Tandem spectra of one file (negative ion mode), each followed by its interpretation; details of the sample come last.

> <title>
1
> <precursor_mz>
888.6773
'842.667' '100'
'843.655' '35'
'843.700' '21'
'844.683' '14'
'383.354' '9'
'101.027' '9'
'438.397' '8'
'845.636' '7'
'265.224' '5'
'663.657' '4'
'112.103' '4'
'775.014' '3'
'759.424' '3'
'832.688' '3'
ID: The ion is C49H94NO12-. This scan alone may not settle the call. Estimated probability 0.92. Observed at 5.3 min. Energy setting: 20.
Fragment ions: 845.636 C47H89O12- (C2H5N lost) | 844.683 C48H94NO10- (CO2 lost) | 843.655 C48H91O11- (CH3NO lost) | 842.667 C48H92NO10- (CH2O2 lost) | 438.397 C27H52NO3- | 383.354 C24H47O3-

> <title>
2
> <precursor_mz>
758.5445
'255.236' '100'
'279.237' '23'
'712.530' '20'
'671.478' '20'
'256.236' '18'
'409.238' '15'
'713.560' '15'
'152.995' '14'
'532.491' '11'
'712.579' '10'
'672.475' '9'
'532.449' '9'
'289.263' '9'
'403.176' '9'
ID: The ion is C41H76NO11-. This ion alone may not settle the call. Much of the strong signal is not assigned to this ion. Observed at 3.8 min. Energy setting: 20.

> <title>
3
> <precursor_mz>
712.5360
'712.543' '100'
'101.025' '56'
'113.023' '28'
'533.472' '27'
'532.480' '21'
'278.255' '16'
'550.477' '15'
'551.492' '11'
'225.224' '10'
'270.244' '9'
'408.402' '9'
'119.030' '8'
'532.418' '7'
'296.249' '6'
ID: Probably HexCer 34:2;O3, C40H75NO9, as [M-H]-. This ion alone may not settle the call. Estimated probability 0.86. Observed at 3.8 min. Energy setting: 20.
Fragment ions: 712.543 C40H74NO9- precursor | 533.472 C38H61O- (C2H13NO8 lost) | 532.418 C29H58NO7- (C11H16O2 lost) | 270.244 C16H32NO2- | 225.224 C15H29O- | 101.025 C4H5O3-

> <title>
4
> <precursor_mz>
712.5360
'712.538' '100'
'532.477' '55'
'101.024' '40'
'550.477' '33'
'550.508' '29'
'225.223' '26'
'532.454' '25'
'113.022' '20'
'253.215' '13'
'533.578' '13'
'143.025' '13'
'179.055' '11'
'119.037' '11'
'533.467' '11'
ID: Tentatively the lipid HexCer 34:2;O3 (C40H75NO9, [M-H]-). Estimated probability 0.53. Observed at 3.8 min. Energy setting: 20.
Fragment ions: 712.538 C40H74NO9- precursor | 532.477 C34H62NO3- (C6H12O6 lost) | 253.215 C16H29O2- | 225.223 C15H29O- | 179.055 C6H11O6- | 101.024 C4H5O3-

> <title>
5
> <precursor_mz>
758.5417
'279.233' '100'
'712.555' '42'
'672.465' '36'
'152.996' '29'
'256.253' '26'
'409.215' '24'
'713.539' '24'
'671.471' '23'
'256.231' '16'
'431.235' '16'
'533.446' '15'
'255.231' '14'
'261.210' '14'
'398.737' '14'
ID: Best ion formula, uncertain: C41H76NO11-. This scan alone may not settle the call. Estimated probability 0.85. Observed at 3.8 min. Energy setting: 20.
Fragment ions: 672.465 C36H66NO10- (C5H10O lost) | 671.471 C37H67O10- (C4H9NO lost) | 533.446 C30H61O7- | 409.215 C29H29O2- | 279.233 C18H31O2- | 256.231 C15H30NO2- | 255.231 C16H31O2-

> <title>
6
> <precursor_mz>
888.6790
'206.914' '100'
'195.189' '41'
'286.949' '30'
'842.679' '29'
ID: Best ion formula, uncertain: C49H94NO12-. Much of the strong signal is not assigned to this ion. Observed at 5.3 min. Energy setting: 20.

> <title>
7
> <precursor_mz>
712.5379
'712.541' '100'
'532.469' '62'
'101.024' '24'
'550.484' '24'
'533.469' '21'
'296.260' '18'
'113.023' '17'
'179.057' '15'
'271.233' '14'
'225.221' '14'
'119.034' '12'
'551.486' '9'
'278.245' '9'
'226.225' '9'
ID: Tentatively the lipid HexCer 34:2;O3 (C40H75NO9, [M-H]-). Estimated probability 0.53. Observed at 3.8 min. Energy setting: 20.
Fragment ions: 712.541 C40H74NO9- precursor | 550.484 C34H64NO4- (C6H10O5 lost) | 533.469 C38H61O- (C2H13NO8 lost) | 532.469 C34H62NO3- (C6H12O6 lost) | 296.260 C18H34NO2- | 225.221 C15H29O- | 179.057 C6H11O6- | 119.034 C4H7O4- | 113.023 C5H5O3- | 101.024 C4H5O3-

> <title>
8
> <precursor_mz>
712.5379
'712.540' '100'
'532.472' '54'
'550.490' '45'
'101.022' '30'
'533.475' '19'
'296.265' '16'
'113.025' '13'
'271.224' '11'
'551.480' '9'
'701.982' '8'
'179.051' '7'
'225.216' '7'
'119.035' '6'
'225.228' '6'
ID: C40H74NO9-; most likely C40H75NO9 as [M-H]-. No structure assigned. Estimated probability 0.94. Observed at 3.8 min. Energy setting: 20.
Fragment ions: 712.540 C40H74NO9- precursor | 551.480 C38H63O2- (C2H11NO7 lost) | 550.490 C34H64NO4- (C6H10O5 lost) | 532.472 C34H62NO3- (C6H12O6 lost) | 179.051 C13H7O- | 119.035 C4H7O4- | 113.025 C5H5O3-

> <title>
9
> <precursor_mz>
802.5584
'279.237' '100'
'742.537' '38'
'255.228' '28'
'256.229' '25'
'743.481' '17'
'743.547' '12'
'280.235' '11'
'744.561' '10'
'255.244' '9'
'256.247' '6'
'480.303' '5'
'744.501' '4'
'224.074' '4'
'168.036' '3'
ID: The ion is C43H81NO10P-. Much of the strong signal is not assigned to this ion. Observed at 4.3 min. Energy setting: 20.

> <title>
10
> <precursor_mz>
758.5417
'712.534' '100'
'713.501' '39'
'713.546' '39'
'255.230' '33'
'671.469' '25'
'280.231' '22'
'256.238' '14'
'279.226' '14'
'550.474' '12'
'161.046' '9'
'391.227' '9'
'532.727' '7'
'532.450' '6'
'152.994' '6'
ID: Best ion formula, uncertain: C41H76NO11-. Estimated probability 0.87. Observed at 3.8 min. Energy setting: 20.
Fragment ions: 712.534 C40H74NO9- (CH2O2 lost) | 671.469 C37H67O10- (C4H9NO lost) | 391.227 C26H31O3- | 280.231 C17H30NO2- | 255.230 C16H31O2- | 161.046 C6H9O5-

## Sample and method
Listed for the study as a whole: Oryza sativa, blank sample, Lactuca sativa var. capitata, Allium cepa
Acquired on: Waters Xevo G2 Q-Tof
Run details: organism: Pyrus communis; tissue: fruit storage parenchyma(fruit flesh)
Data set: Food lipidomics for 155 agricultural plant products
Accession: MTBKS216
